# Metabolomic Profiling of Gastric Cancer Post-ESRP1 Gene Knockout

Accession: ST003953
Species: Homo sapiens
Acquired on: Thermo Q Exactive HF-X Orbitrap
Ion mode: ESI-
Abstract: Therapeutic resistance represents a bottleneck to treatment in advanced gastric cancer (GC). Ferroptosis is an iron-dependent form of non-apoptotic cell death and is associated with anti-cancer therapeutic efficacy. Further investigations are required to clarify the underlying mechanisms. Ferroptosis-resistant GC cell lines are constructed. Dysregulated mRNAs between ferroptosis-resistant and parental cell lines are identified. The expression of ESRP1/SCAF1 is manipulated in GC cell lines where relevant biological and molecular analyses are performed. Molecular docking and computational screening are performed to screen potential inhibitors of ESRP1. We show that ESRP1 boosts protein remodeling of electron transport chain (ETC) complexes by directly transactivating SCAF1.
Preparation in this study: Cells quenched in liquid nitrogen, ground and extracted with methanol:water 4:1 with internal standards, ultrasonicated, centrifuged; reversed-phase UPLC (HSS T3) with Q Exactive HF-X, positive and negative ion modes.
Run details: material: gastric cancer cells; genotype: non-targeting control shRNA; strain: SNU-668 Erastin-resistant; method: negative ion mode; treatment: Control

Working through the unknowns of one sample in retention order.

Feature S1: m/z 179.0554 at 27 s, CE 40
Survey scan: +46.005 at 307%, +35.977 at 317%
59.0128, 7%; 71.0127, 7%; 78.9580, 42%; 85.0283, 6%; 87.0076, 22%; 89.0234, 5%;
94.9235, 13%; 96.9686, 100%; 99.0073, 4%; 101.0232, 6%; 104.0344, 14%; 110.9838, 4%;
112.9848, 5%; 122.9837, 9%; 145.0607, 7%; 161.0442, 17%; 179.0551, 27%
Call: Ion formula C6H11O6-; adduct and structure open. Much of the strong signal is not assigned to this ion.

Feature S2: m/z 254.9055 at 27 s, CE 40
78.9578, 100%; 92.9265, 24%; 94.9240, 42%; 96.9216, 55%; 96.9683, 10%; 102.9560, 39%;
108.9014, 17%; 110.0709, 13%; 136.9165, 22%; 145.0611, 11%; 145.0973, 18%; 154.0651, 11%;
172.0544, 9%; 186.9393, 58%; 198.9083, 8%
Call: Likely inorganic or metal-containing ion. Confidence 0.80. The spectrum may be mixed.

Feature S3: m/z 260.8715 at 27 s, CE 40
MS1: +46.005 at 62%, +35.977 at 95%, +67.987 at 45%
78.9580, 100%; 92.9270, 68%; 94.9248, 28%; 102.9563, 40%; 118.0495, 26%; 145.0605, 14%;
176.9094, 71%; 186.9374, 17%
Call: Likely inorganic or metal-containing ion. Confidence 0.80.

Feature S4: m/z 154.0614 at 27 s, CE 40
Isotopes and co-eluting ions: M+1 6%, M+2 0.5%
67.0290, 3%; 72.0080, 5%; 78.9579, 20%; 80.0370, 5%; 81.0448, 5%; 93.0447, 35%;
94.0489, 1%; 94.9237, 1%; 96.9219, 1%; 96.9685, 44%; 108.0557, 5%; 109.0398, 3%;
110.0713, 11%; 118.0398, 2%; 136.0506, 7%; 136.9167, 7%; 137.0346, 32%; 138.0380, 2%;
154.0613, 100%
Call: Ion formula C6H8N3O2-; adduct and structure open. Likely class: Carboxylic acids and derivatives. Confidence 0.98.
Annotated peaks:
- 154.0613 = C6H8N3O2- precursor
- 137.0346 = C6H5N2O2- loss of NH3
- 136.0506 = C6H6N3O- loss of H2O
- 118.0398 = C6H4N3- loss of 2 H2O
- 110.0713 = C5H8N3- loss of CO2
- 109.0398 = C5H5N2O- loss of CH3NO
- 108.0557 = C5H6N3- loss of CH2O2
- 93.0447 = C5H5N2- loss of CH3NO2
- 81.0448 = C4H5N2- loss of C2H3NO2
- 80.0370 = C4H4N2-•
- 72.0080 = C2H2NO2- loss of C4H6N2
- 67.0290 = C3H3N2- loss of C3H5NO2

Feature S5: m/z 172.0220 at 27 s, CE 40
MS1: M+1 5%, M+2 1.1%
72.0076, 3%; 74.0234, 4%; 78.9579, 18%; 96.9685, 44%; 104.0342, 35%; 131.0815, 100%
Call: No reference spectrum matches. No confident formula.

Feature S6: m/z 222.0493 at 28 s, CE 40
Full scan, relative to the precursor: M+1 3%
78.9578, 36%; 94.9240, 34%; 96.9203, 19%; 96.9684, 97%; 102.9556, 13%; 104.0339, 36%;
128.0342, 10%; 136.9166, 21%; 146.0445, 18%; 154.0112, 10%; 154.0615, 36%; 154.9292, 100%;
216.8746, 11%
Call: Ion formula C7H9N3NaO4-; adduct and structure open. Another ion of the same compound would help confirm this. Much of the strong signal is not assigned to this ion.

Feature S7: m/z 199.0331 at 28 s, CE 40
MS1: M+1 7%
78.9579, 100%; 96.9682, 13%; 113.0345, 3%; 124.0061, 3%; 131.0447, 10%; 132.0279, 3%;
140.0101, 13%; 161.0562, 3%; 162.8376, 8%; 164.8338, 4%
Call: Likely inorganic or metal-containing ion. Confidence 0.80.

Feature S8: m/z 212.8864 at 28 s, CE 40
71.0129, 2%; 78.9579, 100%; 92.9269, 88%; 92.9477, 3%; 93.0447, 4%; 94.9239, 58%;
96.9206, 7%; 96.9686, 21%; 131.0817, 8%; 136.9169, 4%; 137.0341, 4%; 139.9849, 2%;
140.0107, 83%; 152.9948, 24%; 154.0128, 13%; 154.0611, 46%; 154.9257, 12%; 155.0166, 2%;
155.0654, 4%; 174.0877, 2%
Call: Likely inorganic or metal-containing ion. A better scan would help confirm this. Confidence 0.78. The spectrum may be mixed.

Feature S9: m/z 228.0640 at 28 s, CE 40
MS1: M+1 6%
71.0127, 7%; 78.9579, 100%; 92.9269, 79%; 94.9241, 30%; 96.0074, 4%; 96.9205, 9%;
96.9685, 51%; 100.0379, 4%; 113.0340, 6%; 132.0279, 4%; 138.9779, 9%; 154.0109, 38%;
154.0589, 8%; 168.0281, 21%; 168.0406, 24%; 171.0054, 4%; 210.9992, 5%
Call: Tentative composition C6H15NO6P-. Another ion of the same compound would help confirm this. Much of the strong signal is not assigned to this ion.

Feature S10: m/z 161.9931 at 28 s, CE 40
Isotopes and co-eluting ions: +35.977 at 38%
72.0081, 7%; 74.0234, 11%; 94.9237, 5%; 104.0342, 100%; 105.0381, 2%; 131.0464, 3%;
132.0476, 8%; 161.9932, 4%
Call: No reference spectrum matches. No confident formula.

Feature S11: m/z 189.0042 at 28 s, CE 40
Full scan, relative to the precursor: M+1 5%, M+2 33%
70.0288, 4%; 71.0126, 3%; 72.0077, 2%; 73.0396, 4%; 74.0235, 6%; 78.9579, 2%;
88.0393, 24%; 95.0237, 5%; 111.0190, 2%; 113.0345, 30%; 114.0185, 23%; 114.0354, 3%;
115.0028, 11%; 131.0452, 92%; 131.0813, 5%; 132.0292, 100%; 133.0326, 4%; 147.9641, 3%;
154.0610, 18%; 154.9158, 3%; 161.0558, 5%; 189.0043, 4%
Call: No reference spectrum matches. No confident formula. Losses from the precursor: C2H2O3 to 115.0028.

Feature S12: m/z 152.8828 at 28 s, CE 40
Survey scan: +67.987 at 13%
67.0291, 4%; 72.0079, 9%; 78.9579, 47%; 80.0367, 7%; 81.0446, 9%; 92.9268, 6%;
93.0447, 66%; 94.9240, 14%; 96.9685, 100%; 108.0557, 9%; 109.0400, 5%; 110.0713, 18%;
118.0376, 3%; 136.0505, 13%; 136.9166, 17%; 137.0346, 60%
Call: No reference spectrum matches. No confident formula.

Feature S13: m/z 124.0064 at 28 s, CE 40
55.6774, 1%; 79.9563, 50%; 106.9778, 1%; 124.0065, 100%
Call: Likely inorganic or metal-containing ion. A better scan would help confirm this. Confidence 0.77.

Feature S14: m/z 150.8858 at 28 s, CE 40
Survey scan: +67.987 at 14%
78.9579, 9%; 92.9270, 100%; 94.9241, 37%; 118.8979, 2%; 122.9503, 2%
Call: Likely inorganic or metal-containing ion. Confidence 0.80.

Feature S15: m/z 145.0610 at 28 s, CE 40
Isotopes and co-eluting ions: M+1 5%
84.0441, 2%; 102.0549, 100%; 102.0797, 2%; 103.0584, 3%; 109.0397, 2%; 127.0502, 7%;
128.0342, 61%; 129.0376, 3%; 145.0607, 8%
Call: Tentatively Glutamine, NC(=O)CCC(N)C(=O)O (C5H10N2O3, [M-H]-). Confidence 0.64.
Structure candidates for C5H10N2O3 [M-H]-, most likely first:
- Glutamine, NC(=O)CCC(N)C(=O)O (0.64)
- not listed (0.36)
Annotated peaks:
- 145.0607 = C5H9N2O3- precursor
- 128.0342 = C5H6NO3- loss of NH3
- 127.0502 = C5H7N2O2- loss of H2O
- 102.0549 = C4H8NO2- loss of HNCO

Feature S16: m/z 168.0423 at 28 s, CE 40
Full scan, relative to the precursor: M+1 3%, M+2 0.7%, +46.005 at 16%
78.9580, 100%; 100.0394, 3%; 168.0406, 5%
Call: Tentatively Demanyl phosphate, CN(C)CCOP(=O)(O)O (C4H12NO4P, [M-H]-). Confidence 0.67.
Structure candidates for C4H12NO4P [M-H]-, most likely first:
- Demanyl phosphate, CN(C)CCOP(=O)(O)O (0.67)
- not listed (0.33)
Annotated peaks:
- 168.0406 = C4H11NO4P- precursor
- 78.9580 = O3P- loss of C4H11NO
